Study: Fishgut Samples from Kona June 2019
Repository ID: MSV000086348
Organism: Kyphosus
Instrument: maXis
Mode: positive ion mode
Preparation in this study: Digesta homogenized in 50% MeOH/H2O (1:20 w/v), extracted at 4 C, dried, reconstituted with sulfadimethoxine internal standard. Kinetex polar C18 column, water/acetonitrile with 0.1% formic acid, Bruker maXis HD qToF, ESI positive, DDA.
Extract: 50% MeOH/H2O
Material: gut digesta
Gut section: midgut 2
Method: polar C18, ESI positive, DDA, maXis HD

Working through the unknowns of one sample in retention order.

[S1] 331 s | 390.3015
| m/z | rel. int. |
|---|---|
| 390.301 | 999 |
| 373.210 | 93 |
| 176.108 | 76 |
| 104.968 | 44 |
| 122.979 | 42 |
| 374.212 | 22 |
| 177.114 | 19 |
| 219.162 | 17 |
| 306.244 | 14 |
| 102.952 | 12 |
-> Tentative composition C24H40NO3+.

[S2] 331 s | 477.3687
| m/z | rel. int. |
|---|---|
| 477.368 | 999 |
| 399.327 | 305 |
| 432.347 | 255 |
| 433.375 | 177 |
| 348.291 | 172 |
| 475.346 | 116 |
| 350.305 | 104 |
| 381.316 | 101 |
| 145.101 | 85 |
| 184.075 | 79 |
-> Precursor loses CH3NO to 432.347. By mass alone: 145.101 C11H13+. No formula scored well. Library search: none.

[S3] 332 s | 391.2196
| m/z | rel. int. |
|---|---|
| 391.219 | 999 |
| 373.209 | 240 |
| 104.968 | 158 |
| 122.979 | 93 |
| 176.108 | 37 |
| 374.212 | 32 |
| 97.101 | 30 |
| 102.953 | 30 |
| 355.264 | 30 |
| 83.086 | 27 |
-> Precursor loses H2O to 373.209. By mass alone: 97.101 C7H13+, 83.086 C6H11+. No formula scored well. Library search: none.

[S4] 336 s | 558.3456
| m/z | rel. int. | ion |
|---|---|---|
| 504.313 | 999 |  |
| 505.317 | 375 |  |
| 379.300 | 340 | C27H39O+ |
| 250.111 | 179 | C10H20NO4S+ |
| 184.074 | 170 | C9H12O4+• |
| 145.102 | 136 | C11H13+ |
| 126.022 | 132 | C2H8NO3S+ |
| 227.179 | 130 | C17H23+ |
| 213.164 | 121 | C16H21+ |
| 506.315 | 112 |  |
-> Tentatively CC(CCCC(C)C1CCC2C3C(O)CC4CC(O)CCC4(C)C3CC(O)C12C)C(=O)NCCS(=O)(=O)O or a related isomer (C29H51NO7S, [M+H]+). Likely class: Steroids and steroid derivatives.
Possible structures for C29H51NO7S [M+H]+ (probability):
CC(CCCC(C)C1CCC2C3C(O)CC4CC(O)CCC4(C)C3CC(O)C12C)C(=O)NCCS(=O)(=O)O (27%)
CC(CCCC(C)C1C(O)CC2C3C(O)CC4CC(O)CCC4(C)C3CCC21C)C(=O)NCCS(=O)(=O)O (in silico) (6%)
CC(CCCC(C)C1CCC2C3C(O)CC4CC(O)CC(O)C4(C)C3CCC12C)C(=O)NCCS(=O)(=O)O (5%)
none of these (62%)

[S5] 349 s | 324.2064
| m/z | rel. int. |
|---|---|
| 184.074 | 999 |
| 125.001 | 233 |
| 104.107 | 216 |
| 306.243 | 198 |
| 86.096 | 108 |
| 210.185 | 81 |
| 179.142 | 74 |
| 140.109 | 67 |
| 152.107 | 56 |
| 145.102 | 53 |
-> By mass alone: 145.102 C11H13+, 104.107 C5H14NO+, 86.096 C5H12N+. Often a marker: 104.107 (choline); isomers are possible. No formula scored well. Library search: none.

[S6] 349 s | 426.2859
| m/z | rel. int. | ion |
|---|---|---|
| 137.060 | 999 | C8H9O2+ |
| 277.180 | 502 | C17H25O3+ |
| 132.102 | 188 |  |
| 278.184 | 158 |  |
| 249.185 | 149 | C16H25O2+ |
| 362.269 | 147 | C22H36NO3+ (CH2O2 + H2O lost) |
| 86.097 | 140 |  |
| 231.176 | 140 | C16H23O+ |
| 184.074 | 135 | C9H12O4+• |
| 203.179 | 122 |  |
-> Tentative composition C23H40NO6+.

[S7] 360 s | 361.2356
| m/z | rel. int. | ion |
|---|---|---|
| 361.235 | 999 | C20H34NaO4+ precursor |
| 359.218 | 240 |  |
| 343.230 | 116 |  |
| 145.102 | 103 | C11H13+ |
| 157.100 | 81 |  |
| 143.087 | 80 | C11H11+ |
| 129.070 | 73 | C10H9+ |
| 93.073 | 64 |  |
| 119.088 | 63 |  |
| 105.070 | 58 | C8H9+ |
-> Tentative composition C20H34NaO4+.

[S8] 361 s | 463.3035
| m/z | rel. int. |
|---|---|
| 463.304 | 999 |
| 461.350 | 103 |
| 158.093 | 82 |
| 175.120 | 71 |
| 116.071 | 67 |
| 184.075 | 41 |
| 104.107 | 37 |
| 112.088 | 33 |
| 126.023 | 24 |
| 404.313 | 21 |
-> By mass alone: 158.093 C6H12N3O2+, 116.071 C5H10NO2+, 104.107 C5H14NO+. Often a marker: 104.107 (choline); isomers are possible. No formula scored well. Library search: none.
